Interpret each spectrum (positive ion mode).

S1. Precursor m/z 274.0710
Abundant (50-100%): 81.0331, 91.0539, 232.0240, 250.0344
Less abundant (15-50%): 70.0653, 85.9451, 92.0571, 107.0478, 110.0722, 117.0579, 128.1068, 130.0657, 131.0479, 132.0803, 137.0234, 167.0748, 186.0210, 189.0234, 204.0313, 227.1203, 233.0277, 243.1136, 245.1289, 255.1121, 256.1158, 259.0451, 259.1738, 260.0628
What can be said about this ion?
Mass differences fit C3H6 to 232.0240. Low-mass fragments fit 132.0803 C9H10N+, 130.0657 C9H8N+, 91.0539 C7H7+, 70.0653 C4H8N+. Often a marker: 130.0657 (indole methylene), 91.0539 (benzyl or tropylium), 70.0653 (proline immonium); isomers are possible. RT = 405 s

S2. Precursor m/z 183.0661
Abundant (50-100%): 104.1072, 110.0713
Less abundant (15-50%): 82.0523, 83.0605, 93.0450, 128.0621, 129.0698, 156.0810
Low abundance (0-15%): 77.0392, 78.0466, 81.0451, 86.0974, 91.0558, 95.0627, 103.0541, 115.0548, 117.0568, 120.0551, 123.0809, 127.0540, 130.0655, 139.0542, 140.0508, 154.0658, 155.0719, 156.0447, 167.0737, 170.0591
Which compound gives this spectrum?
Low-mass fragments fit 130.0655 C9H8N+, 129.0698 C10H9+, 115.0548 C9H7+, 104.1072 C5H14NO+, 103.0541 C8H7+, 93.0450 C5H5N2+, 81.0451 C4H5N2+, 77.0392 C6H5+. Often a marker: 104.1072 (choline); isomers are possible. RT = 405 s

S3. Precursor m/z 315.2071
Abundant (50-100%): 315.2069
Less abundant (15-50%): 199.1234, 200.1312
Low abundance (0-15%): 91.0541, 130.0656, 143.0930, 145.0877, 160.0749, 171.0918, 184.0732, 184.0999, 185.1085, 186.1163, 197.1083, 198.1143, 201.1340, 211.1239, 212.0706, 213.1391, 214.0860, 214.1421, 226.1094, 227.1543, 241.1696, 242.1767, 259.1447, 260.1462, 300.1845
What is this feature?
Likely formula C19H26N2O2 ([M+H]+, ion C19H27N2O2+). RT = 406 s.
Annotated peaks: 315.2069 precursor; 300.1845 C18H24N2O2+•; 259.1447 C15H19N2O2+ (C4H8 lost); 242.1767 C16H22N2+•; 241.1696 C16H21N2+ (C3H6O2 lost); 227.1543 C15H19N2+ (C4H8O2 lost); 214.0860 C13H12NO2+; 213.1391 C14H17N2+; 211.1239 C14H15N2+; 200.1312 C13H16N2+•; 199.1234 C13H15N2+; 198.1143 C13H14N2+•; 197.1083 C13H13N2+; 171.0918 C11H11N2+; 160.0749 C10H10NO+; 130.0656 C9H8N+; 91.0541 C7H7+

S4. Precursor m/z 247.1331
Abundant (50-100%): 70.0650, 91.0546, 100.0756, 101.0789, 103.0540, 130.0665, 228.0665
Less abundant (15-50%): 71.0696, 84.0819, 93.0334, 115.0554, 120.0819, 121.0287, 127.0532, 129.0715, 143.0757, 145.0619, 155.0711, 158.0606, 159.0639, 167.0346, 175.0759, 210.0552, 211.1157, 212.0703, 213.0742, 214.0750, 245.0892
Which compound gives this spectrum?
Low-mass fragments fit 155.0711 C8H11O3+, 103.0540 C8H7+, 100.0756 C5H10NO+, 93.0334 C6H5O+, 91.0546 C7H7+, 70.0650 C4H8N+. Often a marker: 91.0546 (benzyl or tropylium), 70.0650 (proline immonium); isomers are possible. RT = 407 s

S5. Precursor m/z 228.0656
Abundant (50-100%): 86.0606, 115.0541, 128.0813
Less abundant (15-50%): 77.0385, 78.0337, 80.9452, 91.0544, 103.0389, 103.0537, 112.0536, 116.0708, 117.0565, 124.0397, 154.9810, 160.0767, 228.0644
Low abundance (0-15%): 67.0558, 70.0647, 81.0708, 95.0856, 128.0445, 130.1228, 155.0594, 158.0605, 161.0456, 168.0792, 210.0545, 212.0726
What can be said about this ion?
Mass differences fit H2O to 210.0545. Low-mass fragments fit 115.0541 C9H7+, 103.0537 C8H7+, 103.0389 C4H7O3+, 91.0544 C7H7+, 86.0606 C4H8NO+, 78.0337 C5H4N+, 77.0385 C6H5+, 70.0647 C4H8N+. Often a marker: 91.0544 (benzyl or tropylium); isomers are possible. RT = 407 s

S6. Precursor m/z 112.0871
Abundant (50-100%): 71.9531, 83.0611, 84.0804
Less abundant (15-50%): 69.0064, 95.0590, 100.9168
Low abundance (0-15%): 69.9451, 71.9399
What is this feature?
Likely formula C5H9N3 ([M+H]+, ion C5H10N3+). RT = 407 s

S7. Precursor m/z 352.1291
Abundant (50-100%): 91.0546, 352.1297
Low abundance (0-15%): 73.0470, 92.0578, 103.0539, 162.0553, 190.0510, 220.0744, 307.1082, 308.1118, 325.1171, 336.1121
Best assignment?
Likely formula C19H17N3O4 ([M+H]+, ion C19H18N3O4+). RT = 410 s.
Annotated peaks: 352.1297 precursor; 325.1171 C18H17N2O4+ (HCN lost); 307.1082 C18H15N2O3+ (CH3NO lost); 91.0546 C7H7+

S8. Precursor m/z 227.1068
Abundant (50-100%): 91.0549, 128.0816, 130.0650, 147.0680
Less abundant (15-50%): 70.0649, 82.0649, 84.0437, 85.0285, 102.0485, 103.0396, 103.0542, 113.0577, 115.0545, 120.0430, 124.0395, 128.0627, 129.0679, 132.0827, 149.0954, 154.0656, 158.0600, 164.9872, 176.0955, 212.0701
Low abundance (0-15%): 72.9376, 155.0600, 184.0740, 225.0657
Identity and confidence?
Low-mass fragments fit 115.0545 C9H7+, 103.0542 C8H7+, 91.0549 C7H7+, 82.0649 C5H8N+, 70.0649 C4H8N+. Often a marker: 91.0549 (benzyl or tropylium), 70.0649 (proline immonium); isomers are possible. RT = 412 s

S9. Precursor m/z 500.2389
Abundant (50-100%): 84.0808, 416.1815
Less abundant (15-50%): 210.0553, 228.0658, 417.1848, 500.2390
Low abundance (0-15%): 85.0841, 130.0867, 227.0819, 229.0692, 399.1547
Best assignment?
Low-mass fragments fit 130.0867 C6H12NO2+, 84.0808 C5H10N+. Often a marker: 84.0808 (lysine or pipecolate immonium); isomers are possible. Candidate ion formulas, none certain: C26H34N3O7+ (score 0.36, explains 88%). RT = 413 s

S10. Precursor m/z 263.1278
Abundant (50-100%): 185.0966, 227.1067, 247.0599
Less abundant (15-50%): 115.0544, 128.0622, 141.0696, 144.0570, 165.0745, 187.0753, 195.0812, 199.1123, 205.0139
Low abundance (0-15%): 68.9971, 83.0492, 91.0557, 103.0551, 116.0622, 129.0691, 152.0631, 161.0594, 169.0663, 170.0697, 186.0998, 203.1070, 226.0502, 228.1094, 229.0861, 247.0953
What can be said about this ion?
Likely formula C15H18O4 ([M+H]+, ion C15H19O4+). RT = 416 s.
Annotated peaks: 229.0861 C14H13O3+ (CH6O lost); 227.1067 C15H15O2+ (2 H2O lost); 203.1070 C13H15O2+ (C2H4O2 lost); 199.1123 C14H15O+ (CH2O2 + H2O lost); 195.0812 C14H11O+ (CH8O3 lost); 187.0753 C12H11O2+ (C3H8O2 lost); 185.0966 C13H13O+ (C2H6O3 lost); 161.0594 C10H9O2+; 152.0631 C12H8+•; 144.0570 C10H8O+•; 141.0696 C11H9+; 129.0691 C10H9+; 128.0622 C10H8+•; 116.0622 C9H8+•; 115.0544 C9H7+; 103.0551 C8H7+; 83.0492 C5H7O+; 68.9971 C3HO2+
Candidates for C15H18O4 [M+H]+, with the chance of each: 8-methoxy-3-(4-oxopentyl) isochroman-1-one, COc1cccc2c1C(=O)OC(CCCC(C)=O)C2 (32%); none of these (68%)

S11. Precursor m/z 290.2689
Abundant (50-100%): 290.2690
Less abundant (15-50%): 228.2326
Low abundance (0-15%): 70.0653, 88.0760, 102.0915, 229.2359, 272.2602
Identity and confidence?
Likely formula C16H35NO3 ([M+H]+, ion C16H36NO3+). RT = 417 s.
Annotated peaks: 290.2690 precursor; 228.2326 C14H30NO+ (C2H6O2 lost); 102.0915 C5H12NO+; 88.0760 C4H10NO+; 70.0653 C4H8N+
Candidates for C16H35NO3 [M+H]+, with the chance of each: N,N-bis(2-hydroxyethyl)dodecan-1-amine oxide, CCCCCCCCCCCC[N+]([O-])(CCO)CCO (23%); 2-[decyl-[2-(2-hydroxyethoxy)ethyl]amino]ethanol, CCCCCCCCCCN(CCO)CCOCCO (21%); 1-[bis(2-hydroxyethyl)amino]dodecan-2-ol, CCCCCCCCCCC(O)CN(CCO)CCO (5%); none of these (51%)

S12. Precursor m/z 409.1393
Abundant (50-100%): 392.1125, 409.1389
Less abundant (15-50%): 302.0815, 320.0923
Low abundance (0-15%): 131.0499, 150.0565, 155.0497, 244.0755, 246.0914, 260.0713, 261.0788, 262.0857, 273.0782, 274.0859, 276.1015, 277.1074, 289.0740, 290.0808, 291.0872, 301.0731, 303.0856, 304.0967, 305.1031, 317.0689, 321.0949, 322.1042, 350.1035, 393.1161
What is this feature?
Mass differences fit NH3 to 392.1125. Candidate ion formulas, none certain: C22H21N2O6+ (score 0.85, explains 87%). Assuming C22H21N2O6+: assigned ions: 392.1125 C22H18NO6+, 350.1035 C20H16NO5+, 320.0923 C19H14NO4+, 305.1031 C16H17O6+, 304.0967 C19H14NO3+, 302.0815 C19H12NO3+, 291.0872 C15H15O6+, 290.0808 C18H12NO3+, 277.1074 C15H17O5+, 276.1015 C18H14NO2+, 274.0859 C18H12NO2+, 262.0857 C17H12NO2+, 260.0713 C17H10NO2+, 246.0914 C17H12NO+, 244.0755 C17H10NO+, 155.0497 C11H7O+, 131.0499 C9H7O+. RT = 419 s

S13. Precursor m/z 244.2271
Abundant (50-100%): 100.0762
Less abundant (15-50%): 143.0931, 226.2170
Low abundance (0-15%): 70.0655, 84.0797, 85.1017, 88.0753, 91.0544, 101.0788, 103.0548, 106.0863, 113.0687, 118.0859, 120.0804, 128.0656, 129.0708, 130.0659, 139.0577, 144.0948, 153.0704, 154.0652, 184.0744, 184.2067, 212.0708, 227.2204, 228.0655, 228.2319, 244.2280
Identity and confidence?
Likely formula C14H29NO2 ([M+H]+, ion C14H30NO2+). RT = 419 s.
Annotated peaks: 244.2280 precursor; 226.2170 C14H28NO+ (H2O lost); 100.0762 C5H10NO+; 91.0544 C7H7+; 70.0655 C4H8N+

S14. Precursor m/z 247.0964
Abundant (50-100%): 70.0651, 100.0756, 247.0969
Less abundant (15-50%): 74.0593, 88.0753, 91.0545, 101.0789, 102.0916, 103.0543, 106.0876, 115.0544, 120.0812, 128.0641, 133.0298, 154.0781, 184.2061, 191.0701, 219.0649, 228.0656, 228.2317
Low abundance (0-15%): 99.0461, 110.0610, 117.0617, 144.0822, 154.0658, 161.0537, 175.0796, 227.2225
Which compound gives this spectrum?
Mass differences fit C2H4 to 219.0649, C5H8O4 to 115.0544. Low-mass fragments fit 154.0658 C11H8N+, 115.0544 C9H7+, 103.0543 C8H7+, 102.0916 C5H12NO+, 100.0756 C5H10NO+, 91.0545 C7H7+, 88.0753 C4H10NO+, 70.0651 C4H8N+. Often a marker: 91.0545 (benzyl or tropylium), 70.0651 (proline immonium); isomers are possible. RT = 422 s

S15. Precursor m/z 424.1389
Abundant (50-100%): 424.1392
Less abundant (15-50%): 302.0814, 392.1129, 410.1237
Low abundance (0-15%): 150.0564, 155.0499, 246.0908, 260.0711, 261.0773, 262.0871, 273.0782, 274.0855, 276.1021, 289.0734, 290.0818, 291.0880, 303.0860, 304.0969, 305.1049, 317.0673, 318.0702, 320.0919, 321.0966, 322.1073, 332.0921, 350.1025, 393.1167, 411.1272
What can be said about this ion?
Likely formula C23H21NO7 ([M+H]+, ion C23H22NO7+). RT = 423 s.
Annotated peaks: 424.1392 precursor; 410.1237 C22H20NO7+ (CH2 lost); 392.1129 C22H18NO6+ (CH4O lost); 350.1025 C20H16NO5+ (C3H6O2 lost); 332.0921 C20H14NO4+ (C3H8O3 lost); 322.1073 C19H16NO4+; 320.0919 C19H14NO4+; 304.0969 C19H14NO3+; 302.0814 C19H12NO3+; 290.0818 C18H12NO3+; 289.0734 C18H11NO3+•; 276.1021 C18H14NO2+; 274.0855 C18H12NO2+; 262.0871 C17H12NO2+; 260.0711 C17H10NO2+; 246.0908 C17H12NO+; 155.0499 C11H7O+

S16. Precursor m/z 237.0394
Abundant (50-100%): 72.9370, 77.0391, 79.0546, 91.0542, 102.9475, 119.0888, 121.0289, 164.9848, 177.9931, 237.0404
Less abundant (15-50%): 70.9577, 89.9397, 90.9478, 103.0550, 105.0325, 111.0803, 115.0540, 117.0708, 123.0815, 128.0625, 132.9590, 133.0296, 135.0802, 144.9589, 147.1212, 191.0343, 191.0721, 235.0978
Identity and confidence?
Mass differences fit CH2O2 to 191.0343. Low-mass fragments fit 103.0550 C8H7+, 91.0542 C7H7+, 79.0546 C6H7+, 77.0391 C6H5+. Often a marker: 91.0542 (benzyl or tropylium); isomers are possible. RT = 425 s

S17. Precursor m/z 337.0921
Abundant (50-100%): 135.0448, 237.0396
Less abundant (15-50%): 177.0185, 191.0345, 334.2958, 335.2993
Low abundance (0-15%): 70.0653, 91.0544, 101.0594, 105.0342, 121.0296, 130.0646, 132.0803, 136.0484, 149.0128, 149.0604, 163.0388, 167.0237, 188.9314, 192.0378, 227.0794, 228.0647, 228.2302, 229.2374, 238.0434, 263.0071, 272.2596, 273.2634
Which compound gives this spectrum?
Mass differences fit C6H10O4 to 191.0345. Low-mass fragments fit 91.0544 C7H7+, 70.0653 C4H8N+. RT = 425 s

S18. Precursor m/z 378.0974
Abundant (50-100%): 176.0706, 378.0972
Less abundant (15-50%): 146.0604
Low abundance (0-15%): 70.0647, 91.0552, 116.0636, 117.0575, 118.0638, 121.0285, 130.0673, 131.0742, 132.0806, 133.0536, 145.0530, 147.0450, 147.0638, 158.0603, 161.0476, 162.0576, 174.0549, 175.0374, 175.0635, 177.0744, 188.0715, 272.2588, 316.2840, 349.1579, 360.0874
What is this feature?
Not annotated. RT = 426 s

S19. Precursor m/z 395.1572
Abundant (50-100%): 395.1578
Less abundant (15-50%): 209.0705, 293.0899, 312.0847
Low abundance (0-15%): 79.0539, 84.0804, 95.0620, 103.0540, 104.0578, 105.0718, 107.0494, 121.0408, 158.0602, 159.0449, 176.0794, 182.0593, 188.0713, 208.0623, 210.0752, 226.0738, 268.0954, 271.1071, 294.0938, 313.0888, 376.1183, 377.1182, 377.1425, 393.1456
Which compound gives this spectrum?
Ion formula probably C20H24N2NaO5+. RT = 430 s.
Annotated peaks: 395.1578 precursor; 312.0847 C15H15NNaO5+ (C5H9N lost); 293.0899 C15H14N2NaO3+; 271.1071 C15H15N2O3+; 268.0954 C14H15NNaO3+; 209.0705 C13H9N2O+; 188.0713 C11H10NO2+; 182.0593 C12H8NO+; 159.0449 C10H7O2+; 158.0602 C10H8NO+; 107.0494 C7H7O+; 103.0540 C8H7+; 84.0804 C5H10N+; 79.0539 C6H7+

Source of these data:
Organism or sample type: Talaromyces amestolkiae
Acquired on: impact II
Preparation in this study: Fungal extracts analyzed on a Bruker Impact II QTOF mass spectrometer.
Material: fungal extract
Data set: Set of Amazonian fungal strains part 3
